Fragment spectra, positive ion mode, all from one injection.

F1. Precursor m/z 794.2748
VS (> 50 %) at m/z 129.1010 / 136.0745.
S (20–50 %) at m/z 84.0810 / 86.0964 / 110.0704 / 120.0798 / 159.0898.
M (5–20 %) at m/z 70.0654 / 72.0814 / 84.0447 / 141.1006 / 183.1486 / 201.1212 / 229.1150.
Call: Small ions: 136.0745 C8H10NO+, 129.1010 C6H13N2O+, 120.0798 C8H10N+, 110.0704 C5H8N3+. No confident formula. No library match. Retention time: 288 s.

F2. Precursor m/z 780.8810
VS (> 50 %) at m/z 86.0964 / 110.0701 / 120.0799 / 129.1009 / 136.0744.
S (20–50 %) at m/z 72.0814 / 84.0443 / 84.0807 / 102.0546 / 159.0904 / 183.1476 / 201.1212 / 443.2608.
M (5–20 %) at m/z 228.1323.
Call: Small ions: 159.0904 C10H11N2+, 136.0744 C8H10NO+, 129.1009 C6H13N2O+, 120.0799 C8H10N+, 110.0701 C5H8N3+, 102.0546 C4H8NO2+. No confident formula. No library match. Retention time: 280 s.

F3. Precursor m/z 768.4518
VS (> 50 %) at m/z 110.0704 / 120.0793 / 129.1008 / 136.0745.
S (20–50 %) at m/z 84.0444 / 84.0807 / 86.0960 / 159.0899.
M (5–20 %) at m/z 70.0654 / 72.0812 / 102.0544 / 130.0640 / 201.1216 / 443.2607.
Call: Small ions: 136.0745 C8H10NO+, 130.0640 C9H8N+, 129.1008 C6H13N2O+, 120.0793 C8H10N+, 110.0704 C5H8N3+, 102.0544 C4H8NO2+, 86.0960 C5H12N+. No confident formula. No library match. Retention time: 282 s.

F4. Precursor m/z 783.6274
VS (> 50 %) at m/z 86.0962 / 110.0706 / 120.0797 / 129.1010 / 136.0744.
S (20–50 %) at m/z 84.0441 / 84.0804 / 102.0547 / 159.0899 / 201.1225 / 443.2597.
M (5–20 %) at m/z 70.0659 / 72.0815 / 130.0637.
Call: Small ions: 136.0744 C8H10NO+, 130.0637 C9H8N+, 129.1010 C6H13N2O+, 120.0797 C8H10N+, 110.0706 C5H8N3+, 102.0547 C4H8NO2+, 86.0962 C5H12N+, 84.0804 C5H10N+, 84.0441 C4H6NO+. No confident formula. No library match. Retention time: 281 s.

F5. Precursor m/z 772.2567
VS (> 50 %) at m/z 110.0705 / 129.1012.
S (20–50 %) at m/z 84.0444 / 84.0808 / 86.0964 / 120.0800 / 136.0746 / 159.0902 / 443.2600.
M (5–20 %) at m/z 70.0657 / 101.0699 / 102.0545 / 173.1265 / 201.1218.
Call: Small ions: 159.0902 C10H11N2+, 136.0746 C8H10NO+, 129.1012 C6H13N2O+, 120.0800 C8H10N+, 110.0705 C5H8N3+, 102.0545 C4H8NO2+, 101.0699 C4H9N2O+. No confident formula. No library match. Retention time: 279 s.

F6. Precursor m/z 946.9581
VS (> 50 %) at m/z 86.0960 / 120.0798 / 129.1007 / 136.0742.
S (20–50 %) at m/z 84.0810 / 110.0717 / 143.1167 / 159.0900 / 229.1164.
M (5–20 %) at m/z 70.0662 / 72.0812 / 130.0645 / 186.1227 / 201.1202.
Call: Small ions: 159.0900 C10H11N2+, 143.1167 C7H15N2O+, 136.0742 C8H10NO+, 130.0645 C9H8N+, 120.0798 C8H10N+, 86.0960 C5H12N+. No confident formula. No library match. Retention time: 290 s.

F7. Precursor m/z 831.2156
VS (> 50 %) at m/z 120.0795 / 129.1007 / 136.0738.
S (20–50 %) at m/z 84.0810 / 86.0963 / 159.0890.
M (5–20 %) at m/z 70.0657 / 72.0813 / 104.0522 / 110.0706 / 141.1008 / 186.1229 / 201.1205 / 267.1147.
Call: Small ions: 141.1008 C7H13N2O+, 120.0795 C8H10N+, 110.0706 C5H8N3+, 86.0963 C5H12N+. No confident formula. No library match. Retention time: 290 s.

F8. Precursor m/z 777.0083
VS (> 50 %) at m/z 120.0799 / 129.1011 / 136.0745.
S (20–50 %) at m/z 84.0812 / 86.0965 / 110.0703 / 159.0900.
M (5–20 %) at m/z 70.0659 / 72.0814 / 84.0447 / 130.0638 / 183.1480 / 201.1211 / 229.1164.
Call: Small ions: 159.0900 C10H11N2+, 136.0745 C8H10NO+, 130.0638 C9H8N+, 129.1011 C6H13N2O+, 120.0799 C8H10N+, 110.0703 C5H8N3+. No confident formula. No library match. Retention time: 285 s.

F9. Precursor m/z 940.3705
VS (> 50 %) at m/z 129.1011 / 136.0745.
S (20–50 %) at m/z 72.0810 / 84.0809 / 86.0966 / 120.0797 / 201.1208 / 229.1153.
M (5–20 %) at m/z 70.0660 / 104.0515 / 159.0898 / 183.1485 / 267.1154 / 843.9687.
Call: Small ions: 136.0745 C8H10NO+, 129.1011 C6H13N2O+, 120.0797 C8H10N+. No confident formula. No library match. Retention time: 287 s.

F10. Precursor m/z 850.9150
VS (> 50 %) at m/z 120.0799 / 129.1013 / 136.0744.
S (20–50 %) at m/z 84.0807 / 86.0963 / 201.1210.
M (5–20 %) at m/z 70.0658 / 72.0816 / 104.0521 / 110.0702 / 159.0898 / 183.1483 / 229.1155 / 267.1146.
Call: Small ions: 136.0744 C8H10NO+, 129.1013 C6H13N2O+, 120.0799 C8H10N+, 110.0702 C5H8N3+. No confident formula. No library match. Retention time: 285 s.

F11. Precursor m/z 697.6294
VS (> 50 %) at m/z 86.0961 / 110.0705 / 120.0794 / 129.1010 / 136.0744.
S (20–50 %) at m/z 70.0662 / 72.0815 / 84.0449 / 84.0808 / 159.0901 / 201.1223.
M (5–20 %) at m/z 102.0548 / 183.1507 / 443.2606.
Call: Small ions: 159.0901 C10H11N2+, 136.0744 C8H10NO+, 129.1010 C6H13N2O+, 120.0794 C8H10N+, 110.0705 C5H8N3+, 86.0961 C5H12N+. No confident formula. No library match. Retention time: 280 s.

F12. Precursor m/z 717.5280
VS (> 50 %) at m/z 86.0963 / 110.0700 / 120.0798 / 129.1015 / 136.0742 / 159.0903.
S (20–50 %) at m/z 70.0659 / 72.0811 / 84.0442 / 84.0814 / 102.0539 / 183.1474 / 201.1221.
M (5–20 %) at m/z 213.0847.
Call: Small ions: 159.0903 C10H11N2+, 136.0742 C8H10NO+, 129.1015 C6H13N2O+, 120.0798 C8H10N+, 110.0700 C5H8N3+, 102.0539 C4H8NO2+, 84.0442 C4H6NO+. No confident formula. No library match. Retention time: 282 s.

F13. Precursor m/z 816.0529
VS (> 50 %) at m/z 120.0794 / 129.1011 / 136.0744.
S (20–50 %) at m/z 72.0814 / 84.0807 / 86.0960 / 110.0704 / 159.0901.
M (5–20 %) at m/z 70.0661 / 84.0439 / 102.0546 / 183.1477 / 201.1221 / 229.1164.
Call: Small ions: 159.0901 C10H11N2+, 136.0744 C8H10NO+, 129.1011 C6H13N2O+, 120.0794 C8H10N+, 110.0704 C5H8N3+, 102.0546 C4H8NO2+, 86.0960 C5H12N+, 84.0439 C4H6NO+. No confident formula. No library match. Retention time: 282 s.

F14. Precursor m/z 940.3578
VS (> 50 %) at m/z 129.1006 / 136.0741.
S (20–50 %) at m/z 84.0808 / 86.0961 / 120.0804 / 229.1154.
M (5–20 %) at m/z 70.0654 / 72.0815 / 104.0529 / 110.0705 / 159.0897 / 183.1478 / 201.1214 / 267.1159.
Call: Small ions: 110.0705 C5H8N3+, 86.0961 C5H12N+. No confident formula. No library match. Retention time: 289 s.

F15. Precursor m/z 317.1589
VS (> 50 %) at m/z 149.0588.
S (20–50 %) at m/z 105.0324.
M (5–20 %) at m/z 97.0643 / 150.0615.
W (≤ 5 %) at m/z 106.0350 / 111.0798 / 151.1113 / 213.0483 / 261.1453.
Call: Small ions: 105.0324 C7H5O+, 97.0643 C6H9O+. No confident formula. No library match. Retention time: 275 s.

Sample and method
MS platform: maXis
Sample: run type: blank
Dataset: Rat Pelvic Floor Muscles Test Dataset Upload 2
Accession: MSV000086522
